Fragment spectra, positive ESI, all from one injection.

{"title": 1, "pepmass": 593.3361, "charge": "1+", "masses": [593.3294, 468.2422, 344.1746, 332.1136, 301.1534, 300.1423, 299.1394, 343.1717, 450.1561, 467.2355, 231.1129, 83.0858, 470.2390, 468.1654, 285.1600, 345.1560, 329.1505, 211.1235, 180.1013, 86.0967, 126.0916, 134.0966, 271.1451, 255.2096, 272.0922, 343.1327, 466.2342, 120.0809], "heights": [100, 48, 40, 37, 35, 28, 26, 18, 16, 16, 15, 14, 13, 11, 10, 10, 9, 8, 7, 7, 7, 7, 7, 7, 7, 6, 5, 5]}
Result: By mass alone: 134.0966 C9H12N+, 126.0916 C7H12NO+, 120.0809 C8H10N+, 86.0967 C5H12N+, 83.0858 C6H11+. Possible markers: 86.0967 (leucine or isoleucine immonium). tR 161 s.

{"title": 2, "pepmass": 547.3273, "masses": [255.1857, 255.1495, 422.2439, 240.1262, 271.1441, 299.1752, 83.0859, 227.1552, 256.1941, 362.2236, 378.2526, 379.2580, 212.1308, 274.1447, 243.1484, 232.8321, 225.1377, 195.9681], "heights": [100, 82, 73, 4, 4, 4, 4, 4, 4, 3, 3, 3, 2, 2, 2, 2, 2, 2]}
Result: Tentative composition C32H43N4O4+. A better scan would help confirm this. tR 172 s.
Peak formulas, by exact mass: 422.2439 = C25H32N3O3+; 299.1752 = C18H23N2O2+; 271.1441 = C16H19N2O2+; 255.1857 = C17H23N2+; 255.1495 = C16H19N2O+; 227.1552 = C15H19N2+; 83.0859 = C6H11+

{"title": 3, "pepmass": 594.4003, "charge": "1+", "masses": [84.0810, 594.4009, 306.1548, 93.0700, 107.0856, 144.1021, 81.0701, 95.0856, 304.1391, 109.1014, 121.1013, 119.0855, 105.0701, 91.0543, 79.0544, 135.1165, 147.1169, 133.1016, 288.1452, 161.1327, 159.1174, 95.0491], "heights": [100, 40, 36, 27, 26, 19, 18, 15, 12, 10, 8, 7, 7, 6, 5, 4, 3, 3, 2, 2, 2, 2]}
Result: Tentative composition C33H56NO8+. A better scan would help confirm this. tR 194 s.
Peak formulas, by exact mass: 594.4009 = precursor; 306.1548 = C13H24NO7+; 304.1391 = C13H22NO7+; 144.1021 = C7H14NO2+; 119.0855 = C9H11+; 109.1014 = C8H13+; 107.0856 = C8H11+; 105.0701 = C8H9+; 95.0856 = C7H11+; 93.0700 = C7H9+; 91.0543 = C7H7+; 84.0810 = C5H10N+; 81.0701 = C6H9+; 79.0544 = C6H7+

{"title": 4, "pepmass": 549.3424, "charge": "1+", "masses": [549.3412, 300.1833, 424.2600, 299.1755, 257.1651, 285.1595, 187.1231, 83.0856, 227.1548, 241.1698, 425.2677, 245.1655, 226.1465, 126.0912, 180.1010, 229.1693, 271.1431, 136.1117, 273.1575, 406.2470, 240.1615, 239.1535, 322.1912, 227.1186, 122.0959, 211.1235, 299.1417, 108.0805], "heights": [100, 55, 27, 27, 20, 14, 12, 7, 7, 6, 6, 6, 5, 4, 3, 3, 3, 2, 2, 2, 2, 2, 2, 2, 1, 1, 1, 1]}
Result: Tentative composition C32H45N4O4+. tR 194 s.
Peak formulas, by exact mass: 549.3412 = precursor; 424.2600 = C25H34N3O3+; 300.1833 = C18H24N2O2+•; 299.1755 = C18H23N2O2+; 285.1595 = C17H21N2O2+; 257.1651 = C16H21N2O+; 245.1655 = C15H21N2O+; 241.1698 = C16H21N2+; 229.1693 = C15H21N2+; 227.1548 = C15H19N2+; 187.1231 = C12H15N2+; 136.1117 = C9H14N+; 126.0912 = C7H12NO+; 83.0856 = C6H11+

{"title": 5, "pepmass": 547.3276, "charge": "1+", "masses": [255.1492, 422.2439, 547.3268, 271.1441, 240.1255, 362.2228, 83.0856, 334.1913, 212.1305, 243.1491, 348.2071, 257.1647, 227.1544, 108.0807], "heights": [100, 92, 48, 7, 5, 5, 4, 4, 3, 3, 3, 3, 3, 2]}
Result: Likely formula C32H42N4O4 ([M+H]+, ion C32H43N4O4+). Likely class: Tetrapyrroles and derivatives. tR 197 s.
Peak formulas, by exact mass: 547.3268 = precursor; 422.2439 = C25H32N3O3+; 362.2228 = C23H28N3O+; 334.1913 = C21H24N3O+; 271.1441 = C16H19N2O2+; 255.1492 = C16H19N2O+; 83.0856 = C6H11+

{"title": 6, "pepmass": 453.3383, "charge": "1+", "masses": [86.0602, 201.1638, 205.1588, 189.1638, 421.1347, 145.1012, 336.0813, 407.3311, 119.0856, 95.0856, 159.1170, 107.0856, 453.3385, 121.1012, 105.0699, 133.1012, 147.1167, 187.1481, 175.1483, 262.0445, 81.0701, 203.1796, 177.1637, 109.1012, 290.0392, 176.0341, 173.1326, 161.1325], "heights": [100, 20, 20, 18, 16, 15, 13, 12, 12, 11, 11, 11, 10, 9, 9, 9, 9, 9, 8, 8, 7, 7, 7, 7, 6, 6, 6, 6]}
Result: Composition C30H45O3+; not identified further. Likely class: Prenol lipids. tR 218 s.
Peak formulas, by exact mass: 453.3385 = precursor; 407.3311 = C29H43O+ loss of CH2O2; 205.1588 = C14H21O+; 203.1796 = C15H23+; 201.1638 = C15H21+; 189.1638 = C14H21+; 187.1481 = C14H19+; 177.1637 = C13H21+; 175.1483 = C13H19+; 173.1326 = C13H17+; 161.1325 = C12H17+; 159.1170 = C12H15+; 147.1167 = C11H15+; 145.1012 = C11H13+; 119.0856 = C9H11+; 109.1012 = C8H13+; 107.0856 = C8H11+; 105.0699 = C8H9+; 95.0856 = C7H11+; 81.0701 = C6H9+
Chance of each structure: euscaphic acid, CC1CCC2(C(=O)O)CCC3(C)C(=CCC4C5(C)CC(O)C(O)C(C)(C)C5CCC43C)C2C1(C)O as [M+H-2H2O]+: 0.30; C=C(C)C1CCC2(C(=O)O)CCC3(C)C(CCC4C5(C)CCC(=O)C(C)(C)C5C(O)CC43C)C12 as [M+H-H2O]+: 0.04; arjunic acid, CC1(C)CCC2(C(=O)O)CCC3(C)C(=CCC4C5(C)CC(O)C(O)C(C)(C)C5CCC43C)C2C1O as [M+H-2H2O]+: 0.04; bayogenin, CC1(C)CCC2(C(=O)O)CCC3(C)C(=CCC4C5(C)CC(O)C(O)C(C)(CO)C5CCC43C)C2C1 as [M+H-2H2O]+: 0.04; not listed: 0.58

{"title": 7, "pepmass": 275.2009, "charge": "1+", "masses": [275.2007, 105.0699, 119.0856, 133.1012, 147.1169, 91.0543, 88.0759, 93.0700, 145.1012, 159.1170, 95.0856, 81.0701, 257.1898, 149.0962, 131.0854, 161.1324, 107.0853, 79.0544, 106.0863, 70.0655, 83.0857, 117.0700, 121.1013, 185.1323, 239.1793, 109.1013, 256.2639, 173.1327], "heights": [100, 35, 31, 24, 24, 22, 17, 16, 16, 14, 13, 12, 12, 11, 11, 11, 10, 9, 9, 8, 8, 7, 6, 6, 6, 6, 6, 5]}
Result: Neutral losses: H2O to 257.1898, 2 H2O to 239.1793. By mass alone: 173.1327 C13H17+, 161.1324 C12H17+, 159.1170 C12H15+, 149.0962 C10H13O+, 147.1169 C11H15+, 145.1012 C11H13+, 131.0854 C10H11+, 119.0856 C9H11+, 117.0700 C9H9+, 109.1013 C8H13+, 107.0853 C8H11+, 105.0699 C8H9+, 95.0856 C7H11+, 93.0700 C7H9+, 91.0543 C7H7+, 83.0857 C6H11+, 81.0701 C6H9+, 79.0544 C6H7+, 70.0655 C4H8N+. Possible markers: 91.0543 (benzyl or tropylium), 70.0655 (proline immonium). tR 222 s.

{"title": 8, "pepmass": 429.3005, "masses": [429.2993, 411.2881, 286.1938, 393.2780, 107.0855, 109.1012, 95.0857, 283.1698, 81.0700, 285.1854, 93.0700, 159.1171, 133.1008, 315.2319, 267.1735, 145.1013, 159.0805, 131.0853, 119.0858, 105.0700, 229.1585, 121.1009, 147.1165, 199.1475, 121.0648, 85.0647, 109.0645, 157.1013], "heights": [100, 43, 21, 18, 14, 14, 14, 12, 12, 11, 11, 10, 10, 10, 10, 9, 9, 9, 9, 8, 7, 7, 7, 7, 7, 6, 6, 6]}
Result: Composition C27H41O4+; not identified further. tR 226 s.
Peak formulas, by exact mass: 429.2993 = precursor; 393.2780 = C27H37O2+ loss of 2 H2O; 315.2319 = C21H31O2+; 286.1938 = C19H26O2+•; 285.1854 = C19H25O2+; 283.1698 = C19H23O2+; 229.1585 = C16H21O+; 199.1475 = C15H19+; 159.1171 = C12H15+; 159.0805 = C11H11O+; 157.1013 = C12H13+; 147.1165 = C11H15+; 145.1013 = C11H13+; 131.0853 = C10H11+; 121.0648 = C8H9O+; 119.0858 = C9H11+; 109.1012 = C8H13+; 109.0645 = C7H9O+; 107.0855 = C8H11+; 105.0700 = C8H9+; 95.0857 = C7H11+; 93.0700 = C7H9+; 85.0647 = C5H9O+; 81.0700 = C6H9+

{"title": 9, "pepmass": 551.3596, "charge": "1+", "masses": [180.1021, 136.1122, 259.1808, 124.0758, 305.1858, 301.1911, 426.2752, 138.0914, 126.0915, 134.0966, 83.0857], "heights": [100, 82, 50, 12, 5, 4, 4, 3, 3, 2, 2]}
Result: By mass alone: 136.1122 C9H14N+, 124.0758 C7H10NO+. Ranked ion formulas (unconfirmed): C32H47N4O4+, score 0.35. tR 258 s.

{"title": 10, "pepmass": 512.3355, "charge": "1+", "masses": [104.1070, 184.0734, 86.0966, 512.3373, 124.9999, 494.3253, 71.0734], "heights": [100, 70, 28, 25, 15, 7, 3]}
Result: Tentatively the lipid LPC 16:0;O (C24H50NO8P, [M+H]+). tR 263 s.
Peak formulas, by exact mass: 512.3373 = precursor; 494.3253 = C24H49NO7P+ loss of H2O; 184.0734 = C5H15NO4P+; 124.9999 = C2H6O4P+; 104.1070 = C5H14NO+; 86.0966 = C5H12N+

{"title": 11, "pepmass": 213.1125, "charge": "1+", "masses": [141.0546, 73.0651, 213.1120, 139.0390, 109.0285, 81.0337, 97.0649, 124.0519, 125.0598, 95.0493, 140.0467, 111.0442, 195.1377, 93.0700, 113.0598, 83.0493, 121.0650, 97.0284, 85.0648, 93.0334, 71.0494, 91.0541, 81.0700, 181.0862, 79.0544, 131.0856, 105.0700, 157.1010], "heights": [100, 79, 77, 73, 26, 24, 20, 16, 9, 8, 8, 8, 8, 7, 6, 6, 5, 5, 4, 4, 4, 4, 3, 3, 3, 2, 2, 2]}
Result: Likely formula C11H16O4 ([M+H]+, ion C11H17O4+). tR 277 s.
Peak formulas, by exact mass: 213.1120 = precursor; 141.0546 = C7H9O3+ loss of C4H8O; 139.0390 = C7H7O3+ loss of C4H10O; 125.0598 = C7H9O2+ loss of C4H8O2; 124.0519 = C7H8O2+•; 121.0650 = C8H9O+ loss of C3H8O3; 113.0598 = C6H9O2+; 111.0442 = C6H7O2+; 109.0285 = C6H5O2+; 97.0649 = C6H9O+; 97.0284 = C5H5O2+; 95.0493 = C6H7O+; 93.0700 = C7H9+; 93.0334 = C6H5O+; 85.0648 = C5H9O+; 83.0493 = C5H7O+; 81.0337 = C5H5O+; 73.0651 = C4H9O+

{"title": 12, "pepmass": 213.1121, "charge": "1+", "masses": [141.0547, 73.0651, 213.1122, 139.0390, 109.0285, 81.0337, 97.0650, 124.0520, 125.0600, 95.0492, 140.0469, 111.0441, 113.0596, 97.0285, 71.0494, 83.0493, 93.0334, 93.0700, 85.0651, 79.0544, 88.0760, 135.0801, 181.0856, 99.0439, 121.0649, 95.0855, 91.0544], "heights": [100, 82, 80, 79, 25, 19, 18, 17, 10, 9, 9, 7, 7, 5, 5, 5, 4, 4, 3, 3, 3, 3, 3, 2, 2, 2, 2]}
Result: Likely formula C11H16O4 ([M+H]+, ion C11H17O4+). tR 318 s.
Peak formulas, by exact mass: 213.1122 = precursor; 141.0547 = C7H9O3+ loss of C4H8O; 139.0390 = C7H7O3+ loss of C4H10O; 125.0600 = C7H9O2+ loss of C4H8O2; 124.0520 = C7H8O2+•; 113.0596 = C6H9O2+; 111.0441 = C6H7O2+; 109.0285 = C6H5O2+; 97.0650 = C6H9O+; 97.0285 = C5H5O2+; 95.0492 = C6H7O+; 93.0334 = C6H5O+; 83.0493 = C5H7O+; 81.0337 = C5H5O+; 73.0651 = C4H9O+; 71.0494 = C4H7O+

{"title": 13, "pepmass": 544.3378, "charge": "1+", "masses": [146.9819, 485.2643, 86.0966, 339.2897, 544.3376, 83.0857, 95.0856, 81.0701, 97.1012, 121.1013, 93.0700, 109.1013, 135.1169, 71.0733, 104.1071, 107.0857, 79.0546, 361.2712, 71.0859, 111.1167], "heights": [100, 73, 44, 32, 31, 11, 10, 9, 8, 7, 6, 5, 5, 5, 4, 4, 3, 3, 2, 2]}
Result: Likely the lipid LPC 18:1 (C26H52NO7P, [M+Na]+). tR 326 s.
Peak formulas, by exact mass: 544.3376 = precursor; 485.2643 = C23H43NaO7P+ loss of C3H9N; 339.2897 = C21H39O3+; 146.9819 = C2H5NaO4P+; 109.1013 = C8H13+; 104.1071 = C5H14NO+; 97.1012 = C7H13+; 95.0856 = C7H11+; 93.0700 = C7H9+; 86.0966 = C5H12N+; 83.0857 = C6H11+; 81.0701 = C6H9+

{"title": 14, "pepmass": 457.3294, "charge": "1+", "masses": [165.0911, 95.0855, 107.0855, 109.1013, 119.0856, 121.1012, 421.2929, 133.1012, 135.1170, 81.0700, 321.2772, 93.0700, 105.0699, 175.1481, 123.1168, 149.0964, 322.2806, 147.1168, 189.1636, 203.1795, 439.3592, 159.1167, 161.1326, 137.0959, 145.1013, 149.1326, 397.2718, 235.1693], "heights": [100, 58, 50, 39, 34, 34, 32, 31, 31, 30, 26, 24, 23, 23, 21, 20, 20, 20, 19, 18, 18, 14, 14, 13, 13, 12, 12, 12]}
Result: Tentative composition C27H46NaO4+. tR 366 s.
Peak formulas, by exact mass: 397.2718 = C24H38NaO3+ loss of C3H8O; 321.2772 = C19H38NaO2+; 235.1693 = C15H23O2+; 203.1795 = C15H23+; 189.1636 = C14H21+; 175.1481 = C13H19+; 165.0911 = C10H13O2+; 161.1326 = C12H17+; 159.1167 = C12H15+; 149.1326 = C11H17+; 149.0964 = C10H13O+; 147.1168 = C11H15+; 145.1013 = C11H13+; 137.0959 = C9H13O+; 119.0856 = C9H11+; 109.1013 = C8H13+; 107.0855 = C8H11+; 105.0699 = C8H9+; 95.0855 = C7H11+; 93.0700 = C7H9+; 81.0700 = C6H9+
Chance of each structure for C27H46O4 [M+Na]+: 3beta,7beta-Dihydroxy-5beta-cholestan-26-oic acid, CC(CCCC(C)C1CCC2C3C(O)CC4CC(O)CCC4(C)C3CCC12C)C(=O)O: 0.16; not listed: 0.84

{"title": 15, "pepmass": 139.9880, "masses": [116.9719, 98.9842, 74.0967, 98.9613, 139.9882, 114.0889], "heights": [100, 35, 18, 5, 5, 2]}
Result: Reads as inorganic or metal-containing ion. tR 368 s.

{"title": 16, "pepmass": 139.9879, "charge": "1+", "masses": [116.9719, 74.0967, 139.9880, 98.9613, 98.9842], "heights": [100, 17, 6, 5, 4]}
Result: Reads as inorganic or metal-containing ion. tR 391 s.

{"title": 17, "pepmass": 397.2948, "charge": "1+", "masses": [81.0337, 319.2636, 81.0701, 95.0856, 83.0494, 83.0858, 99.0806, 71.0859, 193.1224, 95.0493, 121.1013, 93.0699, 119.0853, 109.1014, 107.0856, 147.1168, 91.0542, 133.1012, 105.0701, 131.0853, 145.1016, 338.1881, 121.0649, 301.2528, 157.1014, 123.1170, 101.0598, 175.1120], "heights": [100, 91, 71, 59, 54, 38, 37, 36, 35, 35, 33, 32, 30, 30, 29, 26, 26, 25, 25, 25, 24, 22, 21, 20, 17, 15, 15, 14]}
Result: Tentative composition C23H41O5+. tR 411 s.
Peak formulas, by exact mass: 319.2636 = C21H35O2+ loss of C2H6O3; 301.2528 = C21H33O+ loss of C2H8O4; 193.1224 = C12H17O2+; 175.1120 = C12H15O+; 157.1014 = C12H13+; 147.1168 = C11H15+; 145.1016 = C11H13+; 131.0853 = C10H11+; 121.0649 = C8H9O+; 119.0853 = C9H11+; 109.1014 = C8H13+; 107.0856 = C8H11+; 105.0701 = C8H9+; 101.0598 = C5H9O2+; 99.0806 = C6H11O+; 95.0856 = C7H11+; 95.0493 = C6H7O+; 93.0699 = C7H9+; 91.0542 = C7H7+; 83.0858 = C6H11+; 83.0494 = C5H7O+; 81.0701 = C6H9+; 81.0337 = C5H5O+; 71.0859 = C5H11+

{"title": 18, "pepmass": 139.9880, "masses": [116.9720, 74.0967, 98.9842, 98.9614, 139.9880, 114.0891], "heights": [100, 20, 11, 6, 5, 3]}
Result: Reads as inorganic or metal-containing ion. tR 414 s.

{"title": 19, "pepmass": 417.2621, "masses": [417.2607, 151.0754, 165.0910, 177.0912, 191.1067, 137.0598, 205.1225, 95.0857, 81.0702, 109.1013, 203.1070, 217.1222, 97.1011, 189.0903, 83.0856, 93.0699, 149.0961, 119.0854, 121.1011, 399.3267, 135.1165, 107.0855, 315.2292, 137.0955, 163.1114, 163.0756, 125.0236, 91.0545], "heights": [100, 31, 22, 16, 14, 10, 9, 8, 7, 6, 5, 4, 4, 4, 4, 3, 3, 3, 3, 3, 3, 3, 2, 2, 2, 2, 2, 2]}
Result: By mass alone: 163.1114 C11H15O+, 151.0754 C9H11O2+, 149.0961 C10H13O+, 137.0598 C8H9O2+, 125.0236 C6H5O3+, 119.0854 C9H11+, 109.1013 C8H13+, 107.0855 C8H11+, 97.1011 C7H13+, 95.0857 C7H11+, 93.0699 C7H9+, 91.0545 C7H7+, 83.0856 C6H11+, 81.0702 C6H9+. Ranked ion formulas (unconfirmed): C23H38NaO5+, score 0.17. tR 423 s.

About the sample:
The study covers: Homo sapiens, Solanum lycopersicum
MS platform: Q Exactive
Sample: material: mixture of extracts; method: C18-RTshift chromatography, positive mode, Q Exactive; group: mixture percent fecal 1_fecal 2_tomato_serum: 40_20_20_20; extract: 70/30 methanol/water, SPE
Title: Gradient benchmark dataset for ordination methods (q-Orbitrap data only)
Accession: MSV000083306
